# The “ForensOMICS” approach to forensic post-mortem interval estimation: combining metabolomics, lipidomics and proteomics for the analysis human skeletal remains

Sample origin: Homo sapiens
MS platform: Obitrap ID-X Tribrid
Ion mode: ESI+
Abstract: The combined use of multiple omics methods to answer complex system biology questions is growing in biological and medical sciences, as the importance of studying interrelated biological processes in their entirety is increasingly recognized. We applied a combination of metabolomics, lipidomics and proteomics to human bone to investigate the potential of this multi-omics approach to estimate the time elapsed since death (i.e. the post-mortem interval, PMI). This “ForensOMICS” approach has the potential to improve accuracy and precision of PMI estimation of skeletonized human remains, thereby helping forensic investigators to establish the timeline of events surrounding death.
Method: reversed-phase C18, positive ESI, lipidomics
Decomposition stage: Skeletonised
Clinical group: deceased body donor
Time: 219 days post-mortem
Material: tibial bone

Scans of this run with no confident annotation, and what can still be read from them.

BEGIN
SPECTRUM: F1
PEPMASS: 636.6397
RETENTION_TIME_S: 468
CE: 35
mz:89.0593 ab:7
mz:133.0855 ab:6
mz:310.3098 ab:34 C20H40NO+
mz:327.3364 ab:24 C20H43N2O+
mz:336.3255 ab:34 C22H42NO+
mz:353.3523 ab:24 C22H45N2O+
mz:591.5814 ab:100 C38H75N2O2+
END
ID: Tentative composition C40H82N3O2+. Estimated probability 0.61. The spectrum may be mixed.
Possible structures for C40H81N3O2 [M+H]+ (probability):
N-[2-[2-(octadecanoylamino)ethylamino]ethyl]octadecanamide, CCCCCCCCCCCCCCCCCC(=O)NCCNCCNC(=O)CCCCCCCCCCCCCCCCC, p=26%
something else, p=74%

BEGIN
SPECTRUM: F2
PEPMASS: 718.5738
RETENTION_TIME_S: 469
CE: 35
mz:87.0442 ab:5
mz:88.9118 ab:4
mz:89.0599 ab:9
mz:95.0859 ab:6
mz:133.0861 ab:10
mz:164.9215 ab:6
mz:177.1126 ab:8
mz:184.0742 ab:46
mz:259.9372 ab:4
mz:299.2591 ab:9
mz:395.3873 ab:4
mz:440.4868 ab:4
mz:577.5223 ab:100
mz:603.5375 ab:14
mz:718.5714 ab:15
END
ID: Composition C40H81NO7P+; not identified further. This scan alone may not settle the call. The spectrum may be mixed.

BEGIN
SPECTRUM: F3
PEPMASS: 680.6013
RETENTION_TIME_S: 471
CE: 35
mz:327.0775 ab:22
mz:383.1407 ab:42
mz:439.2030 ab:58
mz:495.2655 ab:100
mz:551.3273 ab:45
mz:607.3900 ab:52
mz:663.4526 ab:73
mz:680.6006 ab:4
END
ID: Tentative composition C41H79N2O5+. What was isolated is the M+1 isotope of that ion. The spectrum may be mixed.

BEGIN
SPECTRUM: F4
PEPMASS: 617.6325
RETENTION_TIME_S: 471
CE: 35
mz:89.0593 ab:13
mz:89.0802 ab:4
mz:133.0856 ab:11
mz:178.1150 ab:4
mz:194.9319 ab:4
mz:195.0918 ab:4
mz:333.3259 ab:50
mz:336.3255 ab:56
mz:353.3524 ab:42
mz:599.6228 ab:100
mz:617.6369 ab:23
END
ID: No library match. No confident formula. Losses from the precursor: H2O to 599.6228. Fragments with one fitting formula: 89.0593 C4H9O2+. The spectrum may be mixed.

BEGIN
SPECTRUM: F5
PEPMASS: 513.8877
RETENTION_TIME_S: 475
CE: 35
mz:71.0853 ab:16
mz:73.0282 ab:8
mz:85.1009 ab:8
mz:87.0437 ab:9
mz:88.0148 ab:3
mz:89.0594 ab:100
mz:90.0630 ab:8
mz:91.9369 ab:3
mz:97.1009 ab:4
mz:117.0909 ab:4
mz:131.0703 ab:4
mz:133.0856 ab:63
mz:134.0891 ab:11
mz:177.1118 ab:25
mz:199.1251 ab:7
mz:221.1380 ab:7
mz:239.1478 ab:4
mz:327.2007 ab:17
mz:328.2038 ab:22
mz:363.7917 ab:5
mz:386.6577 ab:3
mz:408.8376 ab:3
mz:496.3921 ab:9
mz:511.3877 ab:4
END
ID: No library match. No confident formula. Fragments with one fitting formula: 89.0594 C4H9O2+, 87.0437 C4H7O2+, 85.1009 C6H13+, 73.0282 C3H5O2+, 71.0853 C5H11+. Commonly read as 89.0594 (polyethylene glycol unit), though other structures fit. The spectrum may be mixed.

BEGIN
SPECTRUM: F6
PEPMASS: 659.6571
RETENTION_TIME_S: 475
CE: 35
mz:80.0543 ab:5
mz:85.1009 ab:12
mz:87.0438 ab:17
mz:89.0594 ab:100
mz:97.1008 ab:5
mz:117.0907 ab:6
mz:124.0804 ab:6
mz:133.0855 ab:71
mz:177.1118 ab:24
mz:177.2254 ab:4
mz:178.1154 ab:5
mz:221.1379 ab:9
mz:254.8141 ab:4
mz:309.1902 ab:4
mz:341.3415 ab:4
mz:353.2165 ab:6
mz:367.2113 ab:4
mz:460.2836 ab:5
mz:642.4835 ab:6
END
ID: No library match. No confident formula. Fragments with one fitting formula: 117.0907 C6H13O2+, 97.1008 C7H13+, 89.0594 C4H9O2+, 87.0438 C4H7O2+, 85.1009 C6H13+. Commonly read as 89.0594 (polyethylene glycol unit), though other structures fit. The spectrum may be mixed.

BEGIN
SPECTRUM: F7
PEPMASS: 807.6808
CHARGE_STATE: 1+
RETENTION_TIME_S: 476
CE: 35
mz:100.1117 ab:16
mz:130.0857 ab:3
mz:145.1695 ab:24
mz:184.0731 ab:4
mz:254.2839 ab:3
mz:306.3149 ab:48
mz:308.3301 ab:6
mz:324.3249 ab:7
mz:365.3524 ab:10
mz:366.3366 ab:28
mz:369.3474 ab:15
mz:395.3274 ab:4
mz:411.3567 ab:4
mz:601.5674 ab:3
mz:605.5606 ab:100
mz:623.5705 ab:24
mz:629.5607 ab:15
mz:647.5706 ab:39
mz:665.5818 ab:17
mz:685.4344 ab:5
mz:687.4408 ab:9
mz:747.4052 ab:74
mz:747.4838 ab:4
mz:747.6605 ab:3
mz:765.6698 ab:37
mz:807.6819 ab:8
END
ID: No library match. No confident formula. Losses from the precursor: C2H2O to 765.6698. Fragments with one fitting formula: 145.1695 C8H21N2+, 100.1117 C6H14N+.

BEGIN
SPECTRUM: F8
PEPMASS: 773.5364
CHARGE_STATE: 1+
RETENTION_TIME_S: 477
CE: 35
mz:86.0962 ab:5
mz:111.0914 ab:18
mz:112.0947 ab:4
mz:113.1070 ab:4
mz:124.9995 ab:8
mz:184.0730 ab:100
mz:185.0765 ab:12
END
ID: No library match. No confident formula. Fragments with one fitting formula: 111.0914 C6H11N2+, 86.0962 C5H12N+.

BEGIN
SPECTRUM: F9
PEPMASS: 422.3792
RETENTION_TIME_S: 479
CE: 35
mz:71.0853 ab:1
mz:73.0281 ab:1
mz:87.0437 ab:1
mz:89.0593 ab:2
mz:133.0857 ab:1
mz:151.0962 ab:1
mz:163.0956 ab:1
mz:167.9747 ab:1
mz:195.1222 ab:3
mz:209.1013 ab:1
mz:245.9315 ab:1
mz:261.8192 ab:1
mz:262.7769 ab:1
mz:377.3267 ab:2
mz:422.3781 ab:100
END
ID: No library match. No confident formula. Fragments with one fitting formula: 151.0962 C6H15O4+, 89.0593 C4H9O2+, 87.0437 C4H7O2+, 73.0281 C3H5O2+, 71.0853 C5H11+. Commonly read as 89.0593 (polyethylene glycol unit), though other structures fit.

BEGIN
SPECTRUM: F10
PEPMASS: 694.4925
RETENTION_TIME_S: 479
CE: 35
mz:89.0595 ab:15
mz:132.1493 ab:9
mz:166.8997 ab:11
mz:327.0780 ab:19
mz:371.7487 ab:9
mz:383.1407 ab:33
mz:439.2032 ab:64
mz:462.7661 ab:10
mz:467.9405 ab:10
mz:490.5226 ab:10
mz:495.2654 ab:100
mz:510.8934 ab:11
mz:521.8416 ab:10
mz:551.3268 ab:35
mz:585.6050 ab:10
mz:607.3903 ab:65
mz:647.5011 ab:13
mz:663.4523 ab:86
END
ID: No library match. No confident formula. Fragments with one fitting formula: 132.1493 C6H18N3+, 89.0595 C4H9O2+.

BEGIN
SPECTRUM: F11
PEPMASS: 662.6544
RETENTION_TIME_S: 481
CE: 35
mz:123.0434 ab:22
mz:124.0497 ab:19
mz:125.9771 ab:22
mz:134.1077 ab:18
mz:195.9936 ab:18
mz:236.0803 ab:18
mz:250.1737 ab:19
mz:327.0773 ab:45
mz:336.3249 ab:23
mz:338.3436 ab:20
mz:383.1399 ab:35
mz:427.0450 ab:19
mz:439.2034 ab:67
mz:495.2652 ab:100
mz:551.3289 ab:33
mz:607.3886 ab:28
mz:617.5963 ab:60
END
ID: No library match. No confident formula. Losses from the precursor: C2H7N to 617.5963. Fragments with one fitting formula: 124.0497 C5H6N3O+, 123.0434 C7H7O2+. The spectrum may be mixed.

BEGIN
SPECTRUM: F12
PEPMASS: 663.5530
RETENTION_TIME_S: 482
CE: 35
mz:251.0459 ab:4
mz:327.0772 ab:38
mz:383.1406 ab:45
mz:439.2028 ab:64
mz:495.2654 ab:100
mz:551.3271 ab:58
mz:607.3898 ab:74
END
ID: Tentative composition C39H76NaO6+. This ion alone may not settle the call. Some main peaks are unassigned, so the spectrum may be mixed. The spectrum may be mixed.

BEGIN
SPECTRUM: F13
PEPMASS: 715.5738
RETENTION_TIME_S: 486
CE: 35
mz:95.0852 ab:4 C7H11+
mz:108.0805 ab:4
mz:234.2211 ab:100 C16H28N+
mz:364.3568 ab:6 C24H46NO+
mz:556.5439 ab:70 C38H70NO+
mz:574.5552 ab:13 C38H72NO2+
END
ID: Likely the lipid PE-Cer 38:2;O2 (C40H79N2O6P, [M+H]+). Estimated probability 0.71.

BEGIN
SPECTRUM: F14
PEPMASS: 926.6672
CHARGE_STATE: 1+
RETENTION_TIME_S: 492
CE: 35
mz:151.9065 ab:3
mz:264.2673 ab:6 C18H34N+
mz:273.1121 ab:4 C16H17O4+
mz:282.2779 ab:9 C18H36NO+
mz:300.2888 ab:5 C18H38NO2+
mz:323.2508 ab:3
mz:362.8948 ab:3
mz:448.2460 ab:4
mz:521.3997 ab:3
mz:648.6304 ab:7
mz:666.6381 ab:100 C42H84NO4+
mz:674.2309 ab:3
END
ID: Likely the lipid PI-Cer 42:0;O4 (C48H96NO13P, [M+H]+). Estimated probability 0.71.

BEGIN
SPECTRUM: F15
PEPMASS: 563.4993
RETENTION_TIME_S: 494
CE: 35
mz:73.0280 ab:23 C3H5O2+
mz:73.0645 ab:8 C4H9O+
mz:80.0542 ab:4
mz:83.0851 ab:6 C6H11+
mz:85.1008 ab:11 C6H13+
mz:87.0436 ab:19 C4H7O2+
mz:89.0593 ab:100
mz:95.0851 ab:4 C7H11+
mz:97.1008 ab:6 C7H13+
mz:112.9020 ab:5
mz:117.0905 ab:12 C6H13O2+
mz:124.0804 ab:4
mz:128.9412 ab:4
mz:133.0854 ab:50
mz:147.1165 ab:4
mz:177.1116 ab:27
mz:221.1377 ab:14
mz:263.2362 ab:7 C18H31O+
mz:286.0571 ab:4
mz:307.3169 ab:4
mz:337.9201 ab:4
mz:341.3388 ab:5
mz:376.1973 ab:4
mz:387.9585 ab:4
mz:397.2418 ab:5
mz:545.7072 ab:4
END
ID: Tentative composition C36H67O4+. Estimated probability 0.82. The spectrum may be mixed.

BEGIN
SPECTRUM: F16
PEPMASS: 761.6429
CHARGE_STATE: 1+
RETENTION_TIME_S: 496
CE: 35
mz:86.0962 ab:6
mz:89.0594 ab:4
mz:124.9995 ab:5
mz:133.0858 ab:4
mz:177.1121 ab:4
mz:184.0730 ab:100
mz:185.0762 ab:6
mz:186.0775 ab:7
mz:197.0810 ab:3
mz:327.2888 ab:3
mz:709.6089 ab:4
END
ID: Lipid SM 38:1;O2 (C43H87N2O6P, [M+H]+); chains and positions are not fixed. What was isolated is the M+2 isotope of that ion. Estimated probability 0.93.

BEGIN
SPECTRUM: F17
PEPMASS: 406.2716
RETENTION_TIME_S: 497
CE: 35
mz:74.0960 ab:4
mz:308.2941 ab:100 C20H38NO+
END
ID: A weak lead: FA 18:1 amide of ethanolamine phosphate, C20H40NO5P, [M+H]+. Estimated probability 0.55.

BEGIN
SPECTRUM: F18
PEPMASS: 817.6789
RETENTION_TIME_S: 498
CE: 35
mz:89.0595 ab:6
mz:124.9993 ab:7 C2H6O4P+
mz:133.0855 ab:7
mz:177.1112 ab:4
mz:184.0728 ab:100 C5H15NO4P+
mz:272.8403 ab:3
mz:309.7307 ab:3
mz:393.7644 ab:3
mz:637.5959 ab:5
mz:800.6130 ab:5
END
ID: A weak lead: PC O-38:2, C46H90NO7P, [M+NH4]+. Estimated probability 0.64. The spectrum may be mixed.

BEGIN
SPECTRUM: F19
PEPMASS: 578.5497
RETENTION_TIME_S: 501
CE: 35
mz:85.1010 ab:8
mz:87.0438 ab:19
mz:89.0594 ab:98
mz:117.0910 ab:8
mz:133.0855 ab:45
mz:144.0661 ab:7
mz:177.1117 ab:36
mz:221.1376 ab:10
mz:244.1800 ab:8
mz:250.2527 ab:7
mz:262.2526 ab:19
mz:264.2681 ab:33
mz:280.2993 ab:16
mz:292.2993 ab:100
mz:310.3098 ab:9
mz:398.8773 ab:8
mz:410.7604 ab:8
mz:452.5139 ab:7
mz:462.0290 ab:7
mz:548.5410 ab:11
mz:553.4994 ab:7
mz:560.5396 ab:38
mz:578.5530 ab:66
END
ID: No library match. No confident formula. Losses from the precursor: H2O to 560.5396. Fragments with one fitting formula: 117.0910 C6H13O2+, 89.0594 C4H9O2+, 87.0438 C4H7O2+, 85.1010 C6H13+. Commonly read as 89.0594 (polyethylene glycol unit), though other structures fit. The spectrum may be mixed.
